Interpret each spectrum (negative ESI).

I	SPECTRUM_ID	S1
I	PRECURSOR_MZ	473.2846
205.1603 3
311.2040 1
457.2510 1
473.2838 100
Best ion formula, uncertain: C28H42O4P-. This scan alone may not settle the call. Confidence 0.81. Elutes at 537 s. CE 30.
Ranked candidates for C28H43O4P [M-H]-: 26% CC(C)(C)CC(C)(C)c1ccc(OP(=O)(O)Oc2ccc(C(C)(C)CC(C)(C)C)cc2)cc1; 11% bis(4-octylphenyl) hydrogen phosphate, CCCCCCCCc1ccc(OP(=O)(O)Oc2ccc(CCCCCCCC)cc2)cc1; 4% bis(2,4-ditert-butylphenyl) hydrogen phosphate, CC(C)(C)c1ccc(OP(=O)(O)Oc2ccc(C(C)(C)C)cc2C(C)(C)C)c(C(C)(C)C)c1; 3% bis(2,3-dibutylphenyl) hydrogen phosphate, CCCCc1cccc(OP(=O)(O)Oc2cccc(CCCC)c2CCCC)c1CCCC; 56% not listed

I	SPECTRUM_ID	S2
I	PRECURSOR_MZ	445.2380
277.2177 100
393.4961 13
Likely formula C22H39O7P ([M-H]-, ion C22H38O7P-). Class: Glycerophospholipids. This scan alone may not settle the call. Confidence 0.91. Elutes at 539 s. CE 30.
Ranked candidates for C22H39O7P [M-H]-: 12% CCC=CCC=CCC=CCCCCCCCC(=O)OCC(O)COP(=O)(O)OC (in silico); 4% CCC=CCC=CCC=CCCCCCCCC(=O)OC(CO)COP(=O)(O)OC (in silico); 84% not listed

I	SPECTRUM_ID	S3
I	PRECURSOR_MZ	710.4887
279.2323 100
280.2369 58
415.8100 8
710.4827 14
Lipid PA 37:4 (C40H71O8P, [M-H]-); chains and positions are not fixed. What was isolated is the M+1 isotope of that ion. Confidence 0.93. Elutes at 540 s. CE 30.

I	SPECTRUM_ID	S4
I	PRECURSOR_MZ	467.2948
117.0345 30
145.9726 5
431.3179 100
Mass differences fit HCl to 431.3179. Fragments: 431.3179 C27H43O4-, 117.0345 C8H5O-. Best ion formula, uncertain: C27H44ClO4-. Confidence 0.70. Elutes at 541 s. CE 30.

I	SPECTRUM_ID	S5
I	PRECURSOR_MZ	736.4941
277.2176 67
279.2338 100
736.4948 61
Likely formula C41H72NO8P ([M-H]-, ion C41H71NO8P-). Confidence 1.00. Elutes at 542 s. CE 30.

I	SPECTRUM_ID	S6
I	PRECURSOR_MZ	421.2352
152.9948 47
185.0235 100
Best ion formula, uncertain: C20H38O7P-. This scan alone may not settle the call. Elutes at 544 s. CE 30.

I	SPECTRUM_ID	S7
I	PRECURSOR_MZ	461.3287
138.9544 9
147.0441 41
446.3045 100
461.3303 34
Likely formula C28H46O5 ([M-H]-, ion C28H45O5-). Confidence 0.81. Elutes at 545 s. CE 30.
Ranked candidates for C28H46O5 [M-H]-: 22% COC1=C(OC)C(=O)C(CC=C(C)CCCC(C)CCCC(C)CCCC(C)C)=C(O)C1=O; 78% not listed

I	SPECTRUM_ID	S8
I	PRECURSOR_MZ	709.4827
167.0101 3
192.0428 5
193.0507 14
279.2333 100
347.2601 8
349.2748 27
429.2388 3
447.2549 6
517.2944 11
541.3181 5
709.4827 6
Likely formula C40H71O8P ([M-H]-, ion C40H70O8P-). Class: Glycerophospholipids. Confidence 0.86. Elutes at 545 s. CE 30.

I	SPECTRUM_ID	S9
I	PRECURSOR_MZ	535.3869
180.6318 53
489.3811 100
Mass differences fit CH2O2 to 489.3811. Best ion formula, uncertain: C28H55O9-. This scan alone may not settle the call. Confidence 0.77. Elutes at 546 s. CE 30.

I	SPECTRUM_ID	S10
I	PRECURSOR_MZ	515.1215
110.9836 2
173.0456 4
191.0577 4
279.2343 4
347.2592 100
Ion formula C25H23O12-; adduct and structure open. This scan alone may not settle the call. Some main peaks are unassigned, so the spectrum may be mixed. The spectrum may be mixed. Elutes at 546 s. CE 30.

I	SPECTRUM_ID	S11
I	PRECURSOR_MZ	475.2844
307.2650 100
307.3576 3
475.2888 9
Likely formula C24H45O7P ([M-H]-, ion C24H44O7P-). This scan alone may not settle the call. Confidence 0.78. Elutes at 547 s. CE 30.
Ranked candidates for C24H45O7P [M-H]-: 10% CCCCCC=CCC=CCCCCCCCCCC(=O)OCC(O)COP(=O)(O)OC (in silico); 90% not listed

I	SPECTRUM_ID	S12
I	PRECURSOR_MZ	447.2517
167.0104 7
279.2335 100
[M-H]- of C22H41O7P; a weak lead is CCCCCC=CCC=CCCCCCCCC(=O)OCC(O)COP(=O)(O)OC or something close to it. Class: Glycerophospholipids. Confidence 0.56. Elutes at 550 s. CE 30.
Ranked candidates for C22H41O7P [M-H]-: 56% CCCCCC=CCC=CCCCCCCCC(=O)OCC(O)COP(=O)(O)OC; 6% CCCCCC=CCC=CCCCCCCCC(=O)OC(CO)COP(=O)(O)OC (in silico); 38% not listed

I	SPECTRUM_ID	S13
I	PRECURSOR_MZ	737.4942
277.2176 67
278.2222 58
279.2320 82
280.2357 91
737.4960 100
Best ion formula, uncertain: C41H71NO8P-. Class: Glycerophospholipids. What was isolated is the M+1 isotope of that ion. Confidence 0.86. Elutes at 551 s. CE 30.

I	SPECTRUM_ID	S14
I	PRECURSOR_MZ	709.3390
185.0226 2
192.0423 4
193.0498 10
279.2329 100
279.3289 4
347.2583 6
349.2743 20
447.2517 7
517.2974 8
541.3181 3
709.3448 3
Ranked ion formulas (unconfirmed): C43H49O9-, score 0.67. The first would be C43H50O9 as [M-H]-. Under C43H49O9-: main product ions: 517.2974 C33H41O5-, 447.2517 C29H35O4-, 349.2743 C22H37O3-, 347.2583 C22H35O3-, 279.2329 C18H31O2-, 193.0498 C10H9O4-. The spectrum may be mixed. Elutes at 551 s. CE 30.

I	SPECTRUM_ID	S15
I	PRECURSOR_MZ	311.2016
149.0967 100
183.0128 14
Likely formula C21H28O2 ([M-H]-, ion C21H27O2-). Class: Benzene and substituted derivatives. Confidence 0.78. Elutes at 554 s. CE 30.
Ranked candidates for C21H28O2 [M-H]-: 10% 2-[(3,5-diethyl-2-hydroxyphenyl)methyl]-4,6-diethylphenol, CCc1cc(CC)c(O)c(Cc2cc(CC)cc(CC)c2O)c1; 7% Cc1cc(Cc2cc(C)c(C(C)C)cc2O)c(O)cc1C(C)C; 6% 2-tert-butyl-6-[(3-tert-butyl-2-hydroxyphenyl)methyl]phenol, CC(C)(C)c1cccc(Cc2cccc(C(C)(C)C)c2O)c1O; 6% 4-tert-butyl-2-[(5-tert-butyl-2-hydroxyphenyl)methyl]phenol, CC(C)(C)c1ccc(O)c(Cc2cc(C(C)(C)C)ccc2O)c1; 71% not listed

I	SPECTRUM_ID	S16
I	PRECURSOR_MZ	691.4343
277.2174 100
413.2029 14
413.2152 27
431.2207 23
Likely the lipid PA 36:6 (C39H65O8P, [M-H]-). Confidence 0.81. Elutes at 555 s. CE 30.

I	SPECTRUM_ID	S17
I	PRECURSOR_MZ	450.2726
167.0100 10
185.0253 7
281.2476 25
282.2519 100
Ion formula C22H42O7P-; adduct and structure open. What was isolated is the M+1 isotope of that ion. Elutes at 556 s. CE 30.

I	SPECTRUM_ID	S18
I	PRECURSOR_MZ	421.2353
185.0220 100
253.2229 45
Likely formula C20H39O7P ([M-H]-, ion C20H38O7P-). This scan alone may not settle the call. Confidence 0.78. Elutes at 558 s. CE 30.
Ranked candidates for C20H39O7P [M-H]-: 10% CCCCCCC=CCCCCCCCC(=O)OCC(O)COP(=O)(O)OC (in silico); 90% not listed

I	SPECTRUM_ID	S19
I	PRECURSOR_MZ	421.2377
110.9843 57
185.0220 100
Fragments: 185.0220 C4H10O6P-, 110.9843 CH4O4P-. Likely formula C20H39O7P ([M-H]-, ion C20H38O7P-). Class: Glycerophospholipids. Confidence 0.83. Elutes at 558 s. CE 30.
Ranked candidates for C20H39O7P [M-H]-: 14% CCCCCCC=CCCCCCCCC(=O)OCC(O)COP(=O)(O)OC (in silico); 86% not listed

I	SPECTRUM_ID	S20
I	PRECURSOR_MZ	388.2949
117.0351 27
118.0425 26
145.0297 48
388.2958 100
Best ion formula, uncertain: C25H39O3-. What was isolated is the M+1 isotope of that ion. Confidence 0.73. Elutes at 560 s. CE 30.

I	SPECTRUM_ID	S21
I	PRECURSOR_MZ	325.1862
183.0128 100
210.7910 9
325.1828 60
Likely formula C18H30O3S ([M-H]-, ion C18H29O3S-). Class: Benzene and substituted derivatives. This scan alone may not settle the call. Confidence 0.91. Elutes at 560 s. CE 30.
Ranked candidates for C18H30O3S [M-H]-: 16% 4-dodecan-3-ylbenzenesulfonic acid, CCCCCCCCCC(CC)c1ccc(S(=O)(=O)O)cc1; 11% 4-dodecan-6-ylbenzenesulfonic acid, CCCCCCC(CCCCC)c1ccc(S(=O)(=O)O)cc1; 6% 4-dodecan-2-ylbenzenesulfonic acid, CCCCCCCCCCC(C)c1ccc(S(=O)(=O)O)cc1; 5% Dodecylbenzenesulfonic acid, CCCCCCCCCCCCc1ccc(S(=O)(=O)O)cc1; 62% not listed

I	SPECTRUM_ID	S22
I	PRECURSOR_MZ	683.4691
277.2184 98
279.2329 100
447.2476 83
Fragment formulas: 279.2329 C18H31O2-, 277.2184 C18H29O2-. Best ion formula, uncertain: C38H68O8P-. Class: Glycerophospholipids. Confidence 0.78. Elutes at 560 s. CE 30.

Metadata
Sample origin: Ipomoea batatas
Acquired on: Shimadzu LCMS-9030
Preparation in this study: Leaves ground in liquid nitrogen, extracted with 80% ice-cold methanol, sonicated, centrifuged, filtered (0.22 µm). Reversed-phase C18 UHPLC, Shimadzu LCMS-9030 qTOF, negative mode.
Strain: Bellevue
Extract: 80% methanol
Method: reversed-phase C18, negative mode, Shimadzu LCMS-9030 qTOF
Material: leaves
Run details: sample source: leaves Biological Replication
Dataset: Metabolomic profiles of sweet potato (Ipomoea batatas) cultivars: Insights into biochemical differences
Accession: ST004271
